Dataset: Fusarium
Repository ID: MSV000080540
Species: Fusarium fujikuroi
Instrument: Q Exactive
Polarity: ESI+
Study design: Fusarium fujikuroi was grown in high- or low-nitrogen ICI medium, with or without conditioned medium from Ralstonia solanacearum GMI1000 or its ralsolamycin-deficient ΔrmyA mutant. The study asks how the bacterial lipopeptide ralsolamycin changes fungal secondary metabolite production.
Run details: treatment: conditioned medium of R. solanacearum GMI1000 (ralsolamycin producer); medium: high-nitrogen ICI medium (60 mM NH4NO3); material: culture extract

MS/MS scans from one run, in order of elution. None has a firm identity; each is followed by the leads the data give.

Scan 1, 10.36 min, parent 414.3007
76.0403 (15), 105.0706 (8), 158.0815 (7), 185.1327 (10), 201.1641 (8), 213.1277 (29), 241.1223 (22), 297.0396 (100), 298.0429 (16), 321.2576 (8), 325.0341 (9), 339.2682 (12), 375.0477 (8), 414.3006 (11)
Best ion formula, uncertain: C26H40NO3+. Some main peaks are unassigned, so the spectrum may be mixed.

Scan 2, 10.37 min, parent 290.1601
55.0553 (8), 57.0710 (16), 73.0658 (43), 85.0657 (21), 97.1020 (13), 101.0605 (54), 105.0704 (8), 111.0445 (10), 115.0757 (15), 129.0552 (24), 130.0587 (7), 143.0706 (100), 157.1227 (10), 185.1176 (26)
C13H24NO6+; most likely C13H20O6 as [M+NH4]+. No structure assigned. (p = 0.85).
Peak assignments: m/z 55.0553 C4H7+; m/z 57.0710 C4H9+; m/z 73.0658 C4H9O+; m/z 85.0657 C5H9O+; m/z 97.1020 C7H13+; m/z 101.0605 C5H9O2+; m/z 105.0704 C8H9+; m/z 111.0445 C6H7O2+; m/z 115.0757 C6H11O2+; m/z 129.0552 C6H9O3+; m/z 157.1227 C9H17O2+; m/z 185.1176 C10H17O3+

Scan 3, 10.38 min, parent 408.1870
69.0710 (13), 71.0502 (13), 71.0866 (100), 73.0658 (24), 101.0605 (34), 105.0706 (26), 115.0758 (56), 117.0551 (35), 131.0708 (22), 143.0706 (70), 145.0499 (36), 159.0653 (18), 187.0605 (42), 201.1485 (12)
Fragments with one fitting formula: 131.0708 C6H11O3+, 117.0551 C5H9O3+, 115.0758 C6H11O2+, 105.0706 C8H9+, 101.0605 C5H9O2+. No confident formula. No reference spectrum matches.

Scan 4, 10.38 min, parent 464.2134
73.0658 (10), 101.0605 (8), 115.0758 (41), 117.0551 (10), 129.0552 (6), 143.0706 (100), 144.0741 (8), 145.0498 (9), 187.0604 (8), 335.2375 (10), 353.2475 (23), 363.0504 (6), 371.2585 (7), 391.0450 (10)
Fragments with one fitting formula: 129.0552 C6H9O3+, 117.0551 C5H9O3+, 115.0758 C6H11O2+, 101.0605 C5H9O2+. No confident formula. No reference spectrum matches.

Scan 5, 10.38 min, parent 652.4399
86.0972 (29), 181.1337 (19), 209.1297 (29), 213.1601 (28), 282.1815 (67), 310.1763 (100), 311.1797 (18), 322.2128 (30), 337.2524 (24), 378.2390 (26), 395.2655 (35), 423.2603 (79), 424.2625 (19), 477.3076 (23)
C32H58N7O7+; most likely C32H54N6O7 as [M+NH4]+. No structure assigned. (p = 0.77).
Peak assignments: m/z 86.0972 C5H12N+; m/z 181.1337 C10H17N2O+; m/z 209.1297 C11H17N2O2+; m/z 213.1601 C11H21N2O2+; m/z 282.1815 C14H24N3O3+; m/z 310.1763 C15H24N3O4+; m/z 322.2128 C17H28N3O3+; m/z 378.2390 C20H32N3O4+; m/z 477.3076 C25H41N4O5+

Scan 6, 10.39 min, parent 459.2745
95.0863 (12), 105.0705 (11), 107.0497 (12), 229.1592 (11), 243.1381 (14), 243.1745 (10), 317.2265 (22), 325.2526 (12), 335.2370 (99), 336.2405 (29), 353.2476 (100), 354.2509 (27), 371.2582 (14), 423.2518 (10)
Best ion formula, uncertain: C27H39O6+. (p = 0.81).
Peak assignments: m/z 95.0863 C7H11+; m/z 105.0705 C8H9+; m/z 107.0497 C7H7O+; m/z 229.1592 C16H21O+; m/z 243.1381 C16H19O2+; m/z 243.1745 C17H23O+; m/z 317.2265 C24H29+; m/z 325.2526 C23H33O+; m/z 335.2370 C24H31O+; m/z 353.2476 C24H33O2+; m/z 371.2582 C24H35O3+ loss of C3H4O3

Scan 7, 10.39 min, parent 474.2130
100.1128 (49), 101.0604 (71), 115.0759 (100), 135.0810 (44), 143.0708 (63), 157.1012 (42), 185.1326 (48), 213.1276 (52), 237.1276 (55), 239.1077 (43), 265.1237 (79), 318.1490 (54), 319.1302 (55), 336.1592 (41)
C25H32NO8+; most likely C25H31NO8 as [M+H]+. No structure assigned. (p = 0.79).
Chance of each structure for C25H31NO8 [M+H]+: CC=C(C=C(C)C=C(C)C=CC=C(C)C(=O)C12OC1C(O)(CCOC(C)=O)NC2=O)C(=O)OC (in silico): 10%; none of these: 90%
Peak assignments: m/z 100.1128 C6H14N+; m/z 101.0604 C5H9O2+; m/z 115.0759 C6H11O2+; m/z 135.0810 C9H11O+; m/z 157.1012 C12H13+; m/z 185.1326 C14H17+; m/z 213.1276 C15H17O+; m/z 237.1276 C17H17O+; m/z 239.1077 C16H15O2+; m/z 265.1237 C18H17O2+; m/z 336.1592 C21H22NO3+

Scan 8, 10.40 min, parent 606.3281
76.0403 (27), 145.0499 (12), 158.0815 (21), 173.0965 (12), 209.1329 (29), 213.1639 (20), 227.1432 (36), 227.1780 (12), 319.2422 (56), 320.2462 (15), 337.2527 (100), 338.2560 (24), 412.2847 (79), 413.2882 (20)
Best ion formula, uncertain: C32H48NO10+. (p = 0.55).
Peak assignments: m/z 76.0403 C2H6NO2+; m/z 145.0499 C6H9O4+; m/z 158.0815 C7H12NO3+; m/z 173.0965 C12H13O+; m/z 209.1329 C16H17+; m/z 213.1639 C16H21+; m/z 227.1432 C16H19O+; m/z 319.2422 C24H31+; m/z 337.2527 C24H33O+; m/z 412.2847 C26H38NO3+

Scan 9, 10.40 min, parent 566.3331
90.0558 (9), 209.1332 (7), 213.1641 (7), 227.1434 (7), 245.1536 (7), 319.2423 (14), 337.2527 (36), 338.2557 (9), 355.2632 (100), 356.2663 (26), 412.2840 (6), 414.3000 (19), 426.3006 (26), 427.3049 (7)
[M+H]+ of C30H47NO9; a weak lead is CC(CCC(=O)NCC(=O)O)C1CCC2C3C(O)CC4CC(OC(=O)CCC(=O)O)CCC4(C)C3CC(O)C12C or something close to it. Likely class: Steroids and steroid derivatives. (p = 0.52).
Chance of each structure for C30H47NO9 [M+H]+: CC(CCC(=O)NCC(=O)O)C1CCC2C3C(O)CC4CC(OC(=O)CCC(=O)O)CCC4(C)C3CC(O)C12C: 35%; none of these: 65%
Peak assignments: m/z 90.0558 C3H8NO2+; m/z 209.1332 C16H17+; m/z 213.1641 C16H21+; m/z 227.1434 C16H19O+; m/z 245.1536 C16H21O2+; m/z 337.2527 C24H33O+; m/z 355.2632 C24H35O2+; m/z 414.3000 C26H40NO3+; m/z 426.3006 C27H40NO3+

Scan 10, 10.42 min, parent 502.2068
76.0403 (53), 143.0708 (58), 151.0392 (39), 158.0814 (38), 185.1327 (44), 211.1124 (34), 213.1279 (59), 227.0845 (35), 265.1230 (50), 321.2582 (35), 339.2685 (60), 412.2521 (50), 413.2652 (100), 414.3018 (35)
C26H32NO9+; most likely C26H31NO9 as [M+H]+. No structure assigned. (p = 0.78).
Peak assignments: m/z 76.0403 C2H6NO2+; m/z 151.0392 C8H7O3+; m/z 158.0814 C7H12NO3+; m/z 185.1327 C14H17+; m/z 211.1124 C15H15O+; m/z 213.1279 C15H17O+; m/z 265.1230 C18H17O2+

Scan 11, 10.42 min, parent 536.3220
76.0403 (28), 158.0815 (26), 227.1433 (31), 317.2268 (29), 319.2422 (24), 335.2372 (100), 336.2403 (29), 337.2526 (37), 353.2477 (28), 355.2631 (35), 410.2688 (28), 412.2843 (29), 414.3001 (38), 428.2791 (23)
No confident formula. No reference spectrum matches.

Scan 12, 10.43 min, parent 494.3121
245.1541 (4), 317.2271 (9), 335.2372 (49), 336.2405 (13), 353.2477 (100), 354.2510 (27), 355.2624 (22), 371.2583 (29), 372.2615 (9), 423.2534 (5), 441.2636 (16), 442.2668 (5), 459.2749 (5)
Candidate ion formulas, none certain: C27H44NO7+, score 0.29. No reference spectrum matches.

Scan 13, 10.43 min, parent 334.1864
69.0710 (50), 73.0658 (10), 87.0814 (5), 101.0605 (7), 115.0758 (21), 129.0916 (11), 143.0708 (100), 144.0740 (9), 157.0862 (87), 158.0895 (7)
C15H28NO7+; most likely C15H24O7 as [M+NH4]+. No structure assigned. (p = 0.85).
Peak assignments: m/z 69.0710 C5H9+; m/z 73.0658 C4H9O+; m/z 87.0814 C5H11O+; m/z 101.0605 C5H9O2+; m/z 115.0758 C6H11O2+; m/z 129.0916 C7H13O2+; m/z 157.0862 C8H13O3+

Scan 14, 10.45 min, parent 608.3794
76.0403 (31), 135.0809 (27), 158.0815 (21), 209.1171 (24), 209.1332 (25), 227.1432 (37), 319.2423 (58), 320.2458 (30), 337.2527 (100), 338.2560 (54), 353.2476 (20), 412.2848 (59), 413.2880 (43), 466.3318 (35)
C33H54NO9+; most likely C33H53NO9 as [M+H]+. No structure assigned. (p = 0.81).
Chance of each structure for C33H53NO9 [M+H]+: CC(CCC(=O)NCC(=O)O)C1CCC2C3C(O)CC4CC(OC(=O)CCCCCC(=O)O)CCC4(C)C3CC(O)C12C (in silico): 12%; CC(CCC(=O)NCC(=O)O)C1CCC2C3C(O)CC4CC(O)CCC4(C)C3CC(OC(=O)CCCCCC(=O)O)C12C (in silico): 3%; none of these: 85%
Peak assignments: m/z 76.0403 C2H6NO2+; m/z 135.0809 C9H11O+; m/z 158.0815 C7H12NO3+; m/z 209.1171 C12H17O3+; m/z 209.1332 C16H17+; m/z 227.1432 C16H19O+; m/z 319.2423 C24H31+; m/z 337.2527 C24H33O+; m/z 338.2560 C16H36NO6+; m/z 353.2476 C24H33O2+; m/z 412.2848 C26H38NO3+; m/z 466.3318 C30H44NO3+

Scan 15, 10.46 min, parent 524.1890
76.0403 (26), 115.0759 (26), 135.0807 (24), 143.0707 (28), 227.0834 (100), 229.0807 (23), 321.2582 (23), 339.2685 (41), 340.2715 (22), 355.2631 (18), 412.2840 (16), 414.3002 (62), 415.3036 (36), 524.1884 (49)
C26H31NNaO9+; most likely C26H31NO9 as [M+Na]+. No structure assigned. Another ion of the same compound would help confirm this. (p = 0.75).
Peak assignments: m/z 76.0403 C2H6NO2+; m/z 115.0759 C6H11O2+; m/z 135.0807 C9H11O+; m/z 524.1884 C26H31NNaO9+ precursor

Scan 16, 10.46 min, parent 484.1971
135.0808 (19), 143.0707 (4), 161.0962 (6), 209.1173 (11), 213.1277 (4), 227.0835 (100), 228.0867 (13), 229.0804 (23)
Best ion formula, uncertain: C26H30NO8+.

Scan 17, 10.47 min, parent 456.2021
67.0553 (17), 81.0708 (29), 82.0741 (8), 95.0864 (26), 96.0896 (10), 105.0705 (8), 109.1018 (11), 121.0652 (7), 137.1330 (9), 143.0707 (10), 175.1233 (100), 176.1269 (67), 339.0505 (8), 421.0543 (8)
Ion formula C25H30NO7+; adduct and structure open. A better scan would help confirm this.

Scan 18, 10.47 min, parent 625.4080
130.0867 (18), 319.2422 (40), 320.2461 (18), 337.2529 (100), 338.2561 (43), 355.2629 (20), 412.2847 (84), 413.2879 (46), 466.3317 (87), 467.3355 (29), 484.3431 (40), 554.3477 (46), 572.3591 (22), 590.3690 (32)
C33H57N2O9+; most likely C33H53NO9 as [M+NH4]+. No structure assigned. (p = 0.73).
Peak assignments: m/z 130.0867 C6H12NO2+; m/z 319.2422 C24H31+; m/z 337.2529 C24H33O+; m/z 355.2629 C24H35O2+; m/z 412.2847 C23H40O6+•; m/z 413.2879 C18H41N2O8+; m/z 466.3317 C30H44NO3+; m/z 484.3431 C30H46NO4+; m/z 554.3477 C33H48NO6+ loss of H9NO3; m/z 572.3591 C33H50NO7+ loss of 2 H2O + NH3; m/z 590.3690 C33H52NO8+ loss of H2O + NH3

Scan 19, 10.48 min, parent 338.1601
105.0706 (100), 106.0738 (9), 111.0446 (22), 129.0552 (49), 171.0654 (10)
C17H24NO6+; most likely C17H20O6 as [M+NH4]+. No structure assigned. (p = 0.85).
Peak assignments: m/z 105.0706 C8H9+; m/z 111.0446 C6H7O2+; m/z 129.0552 C6H9O3+; m/z 171.0654 C8H11O4+

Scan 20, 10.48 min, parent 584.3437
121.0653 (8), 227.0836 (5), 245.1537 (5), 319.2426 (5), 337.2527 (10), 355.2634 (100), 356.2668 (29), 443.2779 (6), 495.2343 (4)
Best ion formula, uncertain: C30H50NO10+. (p = 0.50).
Peak assignments: m/z 121.0653 C8H9O+; m/z 245.1537 C16H21O2+; m/z 319.2426 C24H31+; m/z 355.2634 C24H35O2+

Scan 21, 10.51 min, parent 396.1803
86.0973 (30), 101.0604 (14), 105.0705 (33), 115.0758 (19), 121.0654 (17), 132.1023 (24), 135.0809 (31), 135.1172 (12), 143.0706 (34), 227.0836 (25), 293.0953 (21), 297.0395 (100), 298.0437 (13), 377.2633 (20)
C23H26NO5+; most likely C23H25NO5 as [M+H]+. No structure assigned. A better scan would help confirm this. (p = 0.77).
Peak assignments: m/z 86.0973 C5H12N+; m/z 101.0604 C5H9O2+; m/z 105.0705 C8H9+; m/z 115.0758 C6H11O2+; m/z 121.0654 C8H9O+; m/z 132.1023 C6H14NO2+; m/z 135.0809 C9H11O+; m/z 135.1172 C10H15+

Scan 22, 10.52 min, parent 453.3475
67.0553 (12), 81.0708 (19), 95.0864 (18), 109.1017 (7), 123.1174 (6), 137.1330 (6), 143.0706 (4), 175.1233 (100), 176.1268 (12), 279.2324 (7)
Best ion formula, uncertain: C29H45N2O2+. (p = 0.82).
Peak assignments: m/z 67.0553 C5H7+; m/z 81.0708 C6H9+; m/z 95.0864 C7H11+; m/z 109.1017 C8H13+; m/z 123.1174 C9H15+; m/z 137.1330 C10H17+; m/z 175.1233 C11H15N2+; m/z 279.2324 C18H31O2+

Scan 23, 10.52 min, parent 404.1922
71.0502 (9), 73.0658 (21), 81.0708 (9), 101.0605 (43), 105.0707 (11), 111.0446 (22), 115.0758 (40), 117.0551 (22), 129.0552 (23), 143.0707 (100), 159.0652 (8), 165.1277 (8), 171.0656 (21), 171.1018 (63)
Fragments with one fitting formula: 129.0552 C6H9O3+, 117.0551 C5H9O3+, 115.0758 C6H11O2+, 111.0446 C6H7O2+, 105.0707 C8H9+, 101.0605 C5H9O2+, 81.0708 C6H9+. Candidate ion formulas, none certain: C18H30NO9+, score 0.44. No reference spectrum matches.

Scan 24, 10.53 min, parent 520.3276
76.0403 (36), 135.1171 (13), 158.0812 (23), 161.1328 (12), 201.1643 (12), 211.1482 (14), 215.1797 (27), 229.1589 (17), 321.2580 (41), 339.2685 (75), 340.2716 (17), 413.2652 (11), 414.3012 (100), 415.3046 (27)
C29H46NO7+; most likely C29H45NO7 as [M+H]+. No structure assigned. (p = 0.81).
Chance of each structure for C29H45NO7 [M+H]+: CC(=O)C(=O)OC1CCC2(C)C(CCC3C2CC(O)C2(C)C(C(C)CCC(=O)NCC(=O)O)CCC32)C1 (in silico): 10%; none of these: 90%
Peak assignments: m/z 76.0403 C2H6NO2+; m/z 135.1171 C10H15+; m/z 158.0812 C7H12NO3+; m/z 161.1328 C12H17+; m/z 201.1643 C15H21+; m/z 211.1482 C16H19+; m/z 215.1797 C16H23+; m/z 229.1589 C16H21O+; m/z 321.2580 C24H33+; m/z 339.2685 C24H35O+; m/z 414.3012 C26H40NO3+

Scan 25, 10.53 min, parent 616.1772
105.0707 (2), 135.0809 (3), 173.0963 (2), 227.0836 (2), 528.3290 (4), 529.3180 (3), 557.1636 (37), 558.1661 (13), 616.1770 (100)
Fragments with one fitting formula: 135.0809 C9H11O+, 105.0707 C8H9+. No confident formula. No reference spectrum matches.

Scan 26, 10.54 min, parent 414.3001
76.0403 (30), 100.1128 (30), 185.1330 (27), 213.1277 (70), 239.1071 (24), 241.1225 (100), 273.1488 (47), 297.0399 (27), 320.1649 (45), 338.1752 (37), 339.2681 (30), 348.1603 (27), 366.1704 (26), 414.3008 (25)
[M+H-2H2O]+ of C26H43NO5; a weak lead is glycodeoxycholic acid, CC(CCC(=O)NCC(=O)O)C1CCC2C3CCC4CC(O)CCC4(C)C3CC(O)C12C or something close to it. (p = 0.68).
Chance of each structure for C26H43NO5 [M+H-2H2O]+: glycodeoxycholic acid, CC(CCC(=O)NCC(=O)O)C1CCC2C3CCC4CC(O)CCC4(C)C3CC(O)C12C: 16%; Glycoursodeoxycholic acid, CC(CCC(=O)NCC(=O)O)C1CCC2C3C(O)CC4CC(O)CCC4(C)C3CCC12C: 3%; none of these: 81%
Peak assignments: m/z 76.0403 C2H6NO2+; m/z 100.1128 C6H14N+; m/z 185.1330 C14H17+; m/z 213.1277 C15H17O+; m/z 241.1225 C16H17O2+; m/z 273.1488 C17H21O3+; m/z 339.2681 C24H35O+ loss of C2H5NO2; m/z 414.3008 C26H40NO3+ precursor

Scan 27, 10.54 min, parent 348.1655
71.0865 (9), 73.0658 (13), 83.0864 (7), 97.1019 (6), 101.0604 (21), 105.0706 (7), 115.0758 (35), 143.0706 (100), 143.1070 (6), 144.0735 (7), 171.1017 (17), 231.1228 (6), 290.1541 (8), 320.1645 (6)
C15H26NO8+; most likely C15H22O8 as [M+NH4]+. No structure assigned. (p = 0.76).
Peak assignments: m/z 71.0865 C5H11+; m/z 73.0658 C4H9O+; m/z 83.0864 C6H11+; m/z 97.1019 C7H13+; m/z 101.0604 C5H9O2+; m/z 105.0706 C8H9+; m/z 115.0758 C6H11O2+; m/z 143.1070 C8H15O2+; m/z 171.1017 C9H15O3+; m/z 231.1228 C11H19O5+

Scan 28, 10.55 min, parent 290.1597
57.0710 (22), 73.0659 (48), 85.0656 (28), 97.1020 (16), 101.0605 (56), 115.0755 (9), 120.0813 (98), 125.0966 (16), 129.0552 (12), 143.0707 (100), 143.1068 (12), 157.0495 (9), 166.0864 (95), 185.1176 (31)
Best ion formula, uncertain: C13H24NO6+. (p = 0.84).
Peak assignments: m/z 57.0710 C4H9+; m/z 73.0659 C4H9O+; m/z 85.0656 C5H9O+; m/z 97.1020 C7H13+; m/z 101.0605 C5H9O2+; m/z 115.0755 C6H11O2+; m/z 125.0966 C8H13O+; m/z 129.0552 C6H9O3+; m/z 143.1068 C8H15O2+; m/z 157.0495 C7H9O4+; m/z 185.1176 C10H17O3+

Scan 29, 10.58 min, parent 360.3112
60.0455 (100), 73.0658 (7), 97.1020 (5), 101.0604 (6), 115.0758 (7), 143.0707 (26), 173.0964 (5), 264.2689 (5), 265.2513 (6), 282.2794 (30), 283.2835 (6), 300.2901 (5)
Probably Cer 20:0;O3, C20H41NO4, as [M+H]+. (p = 0.76).
Peak assignments: m/z 60.0455 C2H6NO+; m/z 73.0658 C4H9O+; m/z 97.1020 C7H13+; m/z 101.0604 C5H9O2+; m/z 115.0758 C6H11O2+; m/z 264.2689 C18H34N+ loss of C2H8O4; m/z 282.2794 C18H36NO+ loss of C2H6O3; m/z 300.2901 C18H38NO2+ loss of C2H4O2
